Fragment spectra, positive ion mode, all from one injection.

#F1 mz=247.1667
88.9358 = 4
124.0871 = 100 (C6H10N3+ loss of C6H9N3)
125.0906 = 5
145.0625 = 4
225.0429 = 15
Call: Tentative composition C12H19N6+. Another ion of the same compound would help confirm this. (p = 0.74). RT 138 s.

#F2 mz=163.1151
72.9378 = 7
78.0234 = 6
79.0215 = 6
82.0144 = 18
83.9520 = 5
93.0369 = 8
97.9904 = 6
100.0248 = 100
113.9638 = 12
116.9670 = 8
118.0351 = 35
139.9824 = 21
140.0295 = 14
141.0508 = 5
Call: Tentative composition C8H19OS+. This spectrum alone may not be enough to confirm it. Some main peaks are unassigned, so the spectrum may be mixed. RT 125 s.

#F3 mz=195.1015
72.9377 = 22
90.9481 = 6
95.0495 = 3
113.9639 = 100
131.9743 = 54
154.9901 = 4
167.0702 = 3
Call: Tentative composition C11H15O3+. Some main peaks are unassigned, so the spectrum may be mixed. RT 148 s.

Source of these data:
Acquired on: Q Exactive
Sample metadata: run type: blank; method: C18 RP UHPLC, Q Exactive, positive mode
Dataset: Lab Serum Samples 11122019
Repository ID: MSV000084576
